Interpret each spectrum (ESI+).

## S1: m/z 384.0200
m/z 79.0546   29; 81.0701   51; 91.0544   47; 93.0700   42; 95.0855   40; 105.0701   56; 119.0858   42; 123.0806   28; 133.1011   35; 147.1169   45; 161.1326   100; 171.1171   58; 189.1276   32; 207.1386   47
By mass alone: 171.1171 C13H15+, 161.1326 C12H17+, 147.1169 C11H15+, 133.1011 C10H13+, 123.0806 C8H11O+, 119.0858 C9H11+, 105.0701 C8H9+, 95.0855 C7H11+, 93.0700 C7H9+, 91.0544 C7H7+, 81.0701 C6H9+, 79.0546 C6H7+. Possible markers: 91.0544 (benzyl or tropylium). RT 546 s.

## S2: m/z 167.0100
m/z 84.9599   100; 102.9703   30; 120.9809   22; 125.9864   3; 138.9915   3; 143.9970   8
Reads as calcium adduct ion (CaC3H8N2O2Na+). Estimated probability 0.86. RT 548 s.

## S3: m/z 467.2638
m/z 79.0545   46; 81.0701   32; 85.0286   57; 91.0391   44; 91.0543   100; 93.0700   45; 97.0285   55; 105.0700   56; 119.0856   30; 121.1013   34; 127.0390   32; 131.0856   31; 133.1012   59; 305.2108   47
Likely the lipid MGMG 16:4 (C25H40O9, [M+H-H2O]+). Estimated probability 0.77. RT 551 s.
Peaks:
  m/z 305.2108 C19H29O3+
  m/z 133.1012 C10H13+
  m/z 131.0856 C10H11+
  m/z 127.0390 C6H7O3+
  m/z 121.1013 C9H13+
  m/z 119.0856 C9H11+
  m/z 105.0700 C8H9+
  m/z 97.0285 C5H5O2+
  m/z 93.0700 C7H9+
  m/z 91.0543 C7H7+
  m/z 91.0391 C3H7O3+
  m/z 85.0286 C4H5O2+
  m/z 81.0701 C6H9+
  m/z 79.0545 C6H7+

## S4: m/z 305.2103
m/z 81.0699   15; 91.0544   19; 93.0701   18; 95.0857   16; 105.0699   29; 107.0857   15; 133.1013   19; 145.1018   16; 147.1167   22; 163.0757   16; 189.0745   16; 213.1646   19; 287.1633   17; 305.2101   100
A weak lead: MG 16:4, C19H30O4, [M+H-H2O]+. Estimated probability 0.62. RT 551 s.
Peaks:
  m/z 305.2101 C19H29O3+ precursor
  m/z 213.1646 C16H21+ (loss of C3H8O3)
  m/z 163.0757 C10H11O2+
  m/z 147.1167 C11H15+
  m/z 145.1018 C11H13+
  m/z 133.1013 C10H13+
  m/z 107.0857 C8H11+
  m/z 105.0699 C8H9+
  m/z 95.0857 C7H11+
  m/z 93.0701 C7H9+
  m/z 91.0544 C7H7+
  m/z 81.0699 C6H9+

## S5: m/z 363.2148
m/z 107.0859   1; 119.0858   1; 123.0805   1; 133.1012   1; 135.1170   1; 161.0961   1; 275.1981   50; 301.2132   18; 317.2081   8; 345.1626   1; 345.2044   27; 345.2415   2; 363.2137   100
C19H32NaO5+; most likely C19H32O5 as [M+Na]+. No structure assigned. Estimated probability 0.78. RT 554 s.
Peaks:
  m/z 363.2137 C19H32NaO5+ precursor
  m/z 345.2044 C19H30NaO4+ (loss of H2O)
  m/z 317.2081 C18H30NaO3+ (loss of CH2O2)
  m/z 301.2132 C18H30NaO2+ (loss of CH2O3)
  m/z 275.1981 C16H28NaO2+ (loss of C3H4O3)

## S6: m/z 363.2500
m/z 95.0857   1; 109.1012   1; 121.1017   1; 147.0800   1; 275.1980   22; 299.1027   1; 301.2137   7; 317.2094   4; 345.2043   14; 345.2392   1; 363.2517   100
C20H36NaO4+; most likely C20H36O4 as [M+Na]+. No structure assigned. Estimated probability 0.80. RT 556 s.
Peaks:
  m/z 363.2517 C20H36NaO4+ precursor
  m/z 345.2392 C20H34NaO3+ (loss of H2O)
  m/z 317.2094 C18H30NaO3+ (loss of C2H6O)
  m/z 301.2137 C18H30NaO2+ (loss of C2H6O2)
  m/z 275.1980 C16H28NaO2+ (loss of C4H8O2)
  m/z 109.1012 C8H13+
  m/z 95.0857 C7H11+

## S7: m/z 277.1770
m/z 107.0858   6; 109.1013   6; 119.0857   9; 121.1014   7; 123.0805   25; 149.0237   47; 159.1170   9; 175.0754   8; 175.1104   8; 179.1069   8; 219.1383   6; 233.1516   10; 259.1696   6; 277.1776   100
Best ion formula, uncertain: C15H26NaO3+. Estimated probability 0.64. RT 558 s.
Peaks:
  m/z 277.1776 C15H26NaO3+ precursor
  m/z 233.1516 C13H22NaO2+ (loss of C2H4O)
  m/z 179.1069 C11H15O2+ (loss of C4H11NaO)
  m/z 175.1104 C10H16NaO+
  m/z 159.1170 C12H15+
  m/z 123.0805 C8H11O+
  m/z 121.1014 C9H13+
  m/z 119.0857 C9H11+
  m/z 109.1013 C8H13+
  m/z 107.0858 C8H11+

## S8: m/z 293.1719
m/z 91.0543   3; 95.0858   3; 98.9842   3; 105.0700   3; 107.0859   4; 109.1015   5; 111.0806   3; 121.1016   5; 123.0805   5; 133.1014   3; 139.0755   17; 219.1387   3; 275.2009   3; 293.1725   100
Best ion formula, uncertain: C15H26NaO4+. This ion alone may not settle the call. Estimated probability 0.78. RT 559 s.
Peaks:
  m/z 293.1725 C15H26NaO4+ precursor
  m/z 219.1387 C14H19O2+ (loss of CH7NaO2)
  m/z 139.0755 C8H11O2+
  m/z 133.1014 C10H13+
  m/z 123.0805 C8H11O+
  m/z 121.1016 C9H13+
  m/z 111.0806 C7H11O+
  m/z 109.1015 C8H13+
  m/z 107.0859 C8H11+
  m/z 105.0700 C8H9+
  m/z 95.0858 C7H11+
  m/z 91.0543 C7H7+

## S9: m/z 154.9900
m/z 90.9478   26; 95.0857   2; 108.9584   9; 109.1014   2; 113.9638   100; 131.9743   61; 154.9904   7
Reads as iron adduct ion (FeC4H7N2O+). Estimated probability 0.92. RT 563 s.

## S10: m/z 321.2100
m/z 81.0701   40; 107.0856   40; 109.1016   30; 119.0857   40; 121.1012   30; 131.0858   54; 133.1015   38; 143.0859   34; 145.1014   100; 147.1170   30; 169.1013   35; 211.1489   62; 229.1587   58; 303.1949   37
By mass alone: 147.1170 C11H15+, 145.1014 C11H13+, 143.0859 C11H11+, 133.1015 C10H13+, 131.0858 C10H11+, 121.1012 C9H13+, 119.0857 C9H11+, 109.1016 C8H13+, 107.0856 C8H11+, 81.0701 C6H9+. RT 565 s.

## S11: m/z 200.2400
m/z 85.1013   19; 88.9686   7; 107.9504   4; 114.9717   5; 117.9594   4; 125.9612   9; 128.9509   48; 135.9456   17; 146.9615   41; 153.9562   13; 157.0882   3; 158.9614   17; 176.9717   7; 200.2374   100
Likely inorganic or metal-containing ion. Estimated probability 0.80. RT 565 s.

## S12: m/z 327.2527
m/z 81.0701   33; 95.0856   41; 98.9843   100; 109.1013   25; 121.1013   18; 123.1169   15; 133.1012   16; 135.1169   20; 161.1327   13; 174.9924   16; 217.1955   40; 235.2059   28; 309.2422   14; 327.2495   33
The ion is C19H35O4+. Estimated probability 0.99. RT 566 s.
Peaks:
  m/z 327.2495 C19H35O4+ precursor
  m/z 309.2422 C19H33O3+ (loss of H2O)
  m/z 235.2059 C16H27O+ (loss of C3H8O3)
  m/z 217.1955 C16H25+
  m/z 161.1327 C12H17+
  m/z 135.1169 C10H15+
  m/z 133.1012 C10H13+
  m/z 123.1169 C9H15+
  m/z 121.1013 C9H13+
  m/z 109.1013 C8H13+
  m/z 95.0856 C7H11+
  m/z 81.0701 C6H9+

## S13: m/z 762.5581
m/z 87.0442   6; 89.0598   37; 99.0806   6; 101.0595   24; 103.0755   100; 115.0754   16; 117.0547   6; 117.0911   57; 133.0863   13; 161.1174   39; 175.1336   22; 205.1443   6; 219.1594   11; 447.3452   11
By mass alone: 161.1174 C8H17O3+, 133.0863 C6H13O3+, 117.0911 C6H13O2+, 117.0547 C5H9O3+, 115.0754 C6H11O2+, 103.0755 C5H11O2+, 99.0806 C6H11O+, 89.0598 C4H9O2+, 87.0442 C4H7O2+. Possible markers: 89.0598 (polyethylene glycol unit). RT 567 s.

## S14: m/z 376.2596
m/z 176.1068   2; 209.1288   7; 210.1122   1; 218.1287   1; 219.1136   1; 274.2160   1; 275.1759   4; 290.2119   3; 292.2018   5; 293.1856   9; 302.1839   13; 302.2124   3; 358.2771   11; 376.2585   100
C21H34N3O3+; most likely C21H33N3O3 as [M+H]+. No structure assigned. Likely class: Benzene and substituted derivatives. A better scan would help confirm this. Estimated probability 0.92. RT 568 s.
Peaks:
  m/z 376.2585 C21H34N3O3+ precursor
  m/z 302.2124 C19H28NO2+ (loss of C2H6N2O)
  m/z 293.1856 C16H25N2O3+ (loss of C5H9N)
  m/z 292.2018 C16H26N3O2+ (loss of C5H8O)
  m/z 290.2119 C18H28NO2+ (loss of C3H6N2O)
  m/z 275.1759 C16H23N2O2+
  m/z 274.2160 C18H28NO+
  m/z 219.1136 C12H15N2O2+
  m/z 218.1287 C12H16N3O+
  m/z 210.1122 C11H16NO3+
  m/z 209.1288 C11H17N2O2+
  m/z 176.1068 C11H14NO+
Chance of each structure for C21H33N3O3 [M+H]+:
  CC(C)(C)C(=O)Nc1cc(NC(=O)C(C)(C)C)cc(NC(=O)C(C)(C)C)c1 0.15
  other 0.85

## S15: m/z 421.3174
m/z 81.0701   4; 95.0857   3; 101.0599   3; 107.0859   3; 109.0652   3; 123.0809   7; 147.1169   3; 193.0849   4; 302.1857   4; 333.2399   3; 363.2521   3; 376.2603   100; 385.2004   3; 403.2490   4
Losses from the precursor: C2H7N to 376.2603. By mass alone: 123.0809 C8H11O+. Candidate ion formulas, none certain: C23H41N4O3+ 0.23. RT 568 s.

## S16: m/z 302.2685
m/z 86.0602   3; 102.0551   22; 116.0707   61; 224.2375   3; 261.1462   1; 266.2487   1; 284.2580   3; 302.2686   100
Likely CCCCCCCCCCCCCNC(C(=O)O)C(C)O or a close isomer (C17H35NO3, [M+H]+). Estimated probability 0.73. RT 569 s.
Peaks:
  m/z 302.2686 C17H36NO3+ precursor
  m/z 284.2580 C17H34NO2+ (loss of H2O)
  m/z 224.2375 C15H30N+ (loss of C2H6O3)
  m/z 116.0707 C5H10NO2+
  m/z 102.0551 C4H8NO2+
  m/z 86.0602 C4H8NO+
Chance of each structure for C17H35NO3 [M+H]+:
  CCCCCCCCCCCCCNC(C(=O)O)C(C)O 0.73
  other 0.27

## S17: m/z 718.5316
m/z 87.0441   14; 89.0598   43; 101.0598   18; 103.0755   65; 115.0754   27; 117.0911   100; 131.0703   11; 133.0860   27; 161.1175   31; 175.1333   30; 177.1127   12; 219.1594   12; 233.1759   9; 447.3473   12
C35H76NO13+; most likely C35H72O13 as [M+NH4]+. No structure assigned. Estimated probability 0.89. RT 570 s.
Peaks:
  m/z 233.1759 C12H25O4+
  m/z 219.1594 C11H23O4+
  m/z 177.1127 C8H17O4+
  m/z 175.1333 C9H19O3+
  m/z 161.1175 C8H17O3+
  m/z 133.0860 C6H13O3+
  m/z 131.0703 C6H11O3+
  m/z 117.0911 C6H13O2+
  m/z 115.0754 C6H11O2+
  m/z 103.0755 C5H11O2+
  m/z 101.0598 C5H9O2+
  m/z 89.0598 C4H9O2+
  m/z 87.0441 C4H7O2+
Chance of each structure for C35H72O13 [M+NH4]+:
  CC(O)COC(C)COC(C)COC(C)COC(C)COC(C)COC(C)COC(C)COC(C)COC(C)COC(C)COCCO (in silico) 0.13
  CC(CO)OCC(C)OCC(C)OCC(C)OCC(C)OCC(C)OCC(C)OCC(C)OCC(C)OCC(C)OCC(C)OCCO (in silico) 0.05
  other 0.82

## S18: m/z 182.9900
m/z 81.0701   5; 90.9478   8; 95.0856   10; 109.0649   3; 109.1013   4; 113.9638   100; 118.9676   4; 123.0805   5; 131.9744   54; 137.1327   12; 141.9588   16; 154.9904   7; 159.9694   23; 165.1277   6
Likely inorganic or metal-containing ion. Estimated probability 0.80. RT 570 s.

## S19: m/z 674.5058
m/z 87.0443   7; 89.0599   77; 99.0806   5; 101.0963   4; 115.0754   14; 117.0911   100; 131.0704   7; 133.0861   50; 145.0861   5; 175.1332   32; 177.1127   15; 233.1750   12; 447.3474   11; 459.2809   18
Likely PPG (11), CC(O)COC(C)COC(C)COC(C)COC(C)COC(C)COC(C)COC(C)COC(C)COC(C)COC(C)CO or a close isomer (C33H68O12, [M+NH4]+). Estimated probability 0.73. RT 572 s.
Peaks:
  m/z 459.2809 C20H43O11+
  m/z 233.1750 C12H25O4+
  m/z 177.1127 C8H17O4+
  m/z 175.1332 C9H19O3+
  m/z 145.0861 C7H13O3+
  m/z 133.0861 C6H13O3+
  m/z 131.0704 C6H11O3+
  m/z 117.0911 C6H13O2+
  m/z 115.0754 C6H11O2+
  m/z 101.0963 C6H13O+
  m/z 99.0806 C6H11O+
  m/z 89.0599 C4H9O2+
  m/z 87.0443 C4H7O2+
Chance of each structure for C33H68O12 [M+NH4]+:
  PPG (11), CC(O)COC(C)COC(C)COC(C)COC(C)COC(C)COC(C)COC(C)COC(C)COC(C)COC(C)CO 0.49
  other 0.51

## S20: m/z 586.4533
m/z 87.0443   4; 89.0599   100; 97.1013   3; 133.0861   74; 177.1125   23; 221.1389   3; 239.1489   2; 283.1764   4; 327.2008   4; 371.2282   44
C29H64NO10+; most likely C29H60O10 as [M+NH4]+. No structure assigned. Estimated probability 0.83. RT 573 s.
Peaks:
  m/z 371.2282 C16H35O9+
  m/z 283.1764 C12H27O7+
  m/z 177.1125 C8H17O4+
  m/z 133.0861 C6H13O3+
  m/z 89.0599 C4H9O2+
  m/z 87.0443 C4H7O2+

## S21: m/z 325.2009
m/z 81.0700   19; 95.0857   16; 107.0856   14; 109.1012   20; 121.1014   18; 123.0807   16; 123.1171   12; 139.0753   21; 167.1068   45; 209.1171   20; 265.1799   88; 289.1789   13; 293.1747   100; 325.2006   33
C18H29O5+; most likely C18H28O5 as [M+H]+. No structure assigned. Estimated probability 0.86. RT 573 s.
Peaks:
  m/z 325.2006 C18H29O5+ precursor
  m/z 293.1747 C17H25O4+ (loss of CH4O)
  m/z 289.1789 C18H25O3+ (loss of 2 H2O)
  m/z 265.1799 C16H25O3+ (loss of C2H4O2)
  m/z 209.1171 C12H17O3+
  m/z 167.1068 C10H15O2+
  m/z 139.0753 C8H11O2+
  m/z 123.1171 C9H15+
  m/z 123.0807 C8H11O+
  m/z 121.1014 C9H13+
  m/z 109.1012 C8H13+
  m/z 107.0856 C8H11+
  m/z 95.0857 C7H11+
  m/z 81.0700 C6H9+

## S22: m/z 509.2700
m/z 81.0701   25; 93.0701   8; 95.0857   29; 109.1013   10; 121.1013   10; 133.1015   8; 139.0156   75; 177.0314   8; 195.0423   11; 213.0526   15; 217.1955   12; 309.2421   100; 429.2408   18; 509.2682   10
By mass alone: 133.1015 C10H13+, 121.1013 C9H13+, 109.1013 C8H13+, 95.0857 C7H11+, 93.0701 C7H9+, 81.0701 C6H9+. RT 575 s.

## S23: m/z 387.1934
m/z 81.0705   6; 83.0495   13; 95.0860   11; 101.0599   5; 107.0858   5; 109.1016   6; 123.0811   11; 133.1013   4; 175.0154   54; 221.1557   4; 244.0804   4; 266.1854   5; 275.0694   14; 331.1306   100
Best ion formula, uncertain: C21H27N2O5+. Estimated probability 0.75. RT 575 s.
Peaks:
  m/z 331.1306 C17H19N2O5+ (loss of C4H8)
  m/z 133.1013 C10H13+
  m/z 123.0811 C8H11O+
  m/z 109.1016 C8H13+
  m/z 107.0858 C8H11+
  m/z 101.0599 C5H9O2+
  m/z 95.0860 C7H11+
  m/z 83.0495 C5H7O+
  m/z 81.0705 C6H9+

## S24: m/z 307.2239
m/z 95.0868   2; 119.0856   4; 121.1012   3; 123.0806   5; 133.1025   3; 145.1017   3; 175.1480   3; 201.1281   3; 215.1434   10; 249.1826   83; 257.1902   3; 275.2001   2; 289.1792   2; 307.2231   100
Best ion formula, uncertain: C17H32NaO3+. A better scan would help confirm this. Estimated probability 0.77. RT 575 s.
Peaks:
  m/z 307.2231 C17H32NaO3+ precursor
  m/z 249.1826 C14H26NaO2+ (loss of C3H6O)
  m/z 123.0806 C8H11O+
  m/z 119.0856 C9H11+

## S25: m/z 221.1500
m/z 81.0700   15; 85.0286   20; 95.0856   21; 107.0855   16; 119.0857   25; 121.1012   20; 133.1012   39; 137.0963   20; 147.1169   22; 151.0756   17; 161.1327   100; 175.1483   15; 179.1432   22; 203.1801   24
By mass alone: 95.0856 C7H11+, 85.0286 C4H5O2+, 81.0700 C6H9+. RT 577 s.

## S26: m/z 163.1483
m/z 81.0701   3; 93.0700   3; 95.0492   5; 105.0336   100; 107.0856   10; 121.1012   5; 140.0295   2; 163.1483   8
Best ion formula, uncertain: C12H19+. Some main peaks are unassigned, so the spectrum may be mixed. RT 577 s.

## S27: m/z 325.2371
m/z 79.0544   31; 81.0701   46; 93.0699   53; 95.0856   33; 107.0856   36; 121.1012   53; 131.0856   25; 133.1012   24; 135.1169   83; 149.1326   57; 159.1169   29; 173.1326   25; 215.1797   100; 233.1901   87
Likely the lipid MG 16:3 (C19H32O4, [M+H]+). Estimated probability 0.88. RT 577 s.
Peaks:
  m/z 233.1901 C16H25O+ (loss of C3H8O3)
  m/z 215.1797 C16H23+
  m/z 173.1326 C13H17+
  m/z 159.1169 C12H15+
  m/z 149.1326 C11H17+
  m/z 135.1169 C10H15+
  m/z 133.1012 C10H13+
  m/z 131.0856 C10H11+
  m/z 121.1012 C9H13+
  m/z 107.0856 C8H11+
  m/z 95.0856 C7H11+
  m/z 93.0699 C7H9+
  m/z 81.0701 C6H9+
  m/z 79.0544 C6H7+

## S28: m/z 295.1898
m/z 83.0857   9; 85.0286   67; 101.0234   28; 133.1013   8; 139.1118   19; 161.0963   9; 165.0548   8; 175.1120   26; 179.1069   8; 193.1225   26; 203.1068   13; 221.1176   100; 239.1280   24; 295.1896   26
C17H27O4+; most likely C17H26O4 as [M+H]+. No structure assigned. Estimated probability 0.87. RT 577 s.
Peaks:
  m/z 295.1896 C17H27O4+ precursor
  m/z 239.1280 C13H19O4+ (loss of C4H8)
  m/z 221.1176 C13H17O3+ (loss of C4H10O)
  m/z 193.1225 C12H17O2+
  m/z 179.1069 C11H15O2+
  m/z 175.1120 C12H15O+
  m/z 165.0548 C9H9O3+
  m/z 161.0963 C11H13O+
  m/z 139.1118 C9H15O+
  m/z 133.1013 C10H13+
  m/z 101.0234 C4H5O3+
  m/z 85.0286 C4H5O2+
  m/z 83.0857 C6H11+

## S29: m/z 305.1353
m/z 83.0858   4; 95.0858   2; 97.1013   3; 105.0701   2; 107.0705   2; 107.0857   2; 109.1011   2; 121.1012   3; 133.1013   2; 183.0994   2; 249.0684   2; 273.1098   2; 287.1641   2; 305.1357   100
Best ion formula, uncertain: C15H22NaO5+. This ion alone may not settle the call. Estimated probability 0.85. RT 578 s.
Peaks:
  m/z 305.1357 C15H22NaO5+ precursor
  m/z 273.1098 C14H18NaO4+ (loss of CH4O)
  m/z 183.0994 C8H16NaO3+
  m/z 133.1013 C10H13+
  m/z 121.1012 C9H13+
  m/z 109.1011 C8H13+
  m/z 107.0857 C8H11+
  m/z 107.0705 C4H11O3+
  m/z 105.0701 C8H9+
  m/z 97.1013 C7H13+
  m/z 95.0858 C7H11+
  m/z 83.0858 C6H11+

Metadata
Source: Pseudo-nitzschia galaxiae
Mass spectrometer: Q-Exactive
Study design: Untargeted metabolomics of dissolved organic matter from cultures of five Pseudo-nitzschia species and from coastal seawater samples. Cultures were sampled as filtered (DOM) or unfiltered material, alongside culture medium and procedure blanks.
Sample metadata: extract: filtered (DOM); material: culture dissolved organic matter
Dataset: Pseudonitzschia Metabolomes
Keywords: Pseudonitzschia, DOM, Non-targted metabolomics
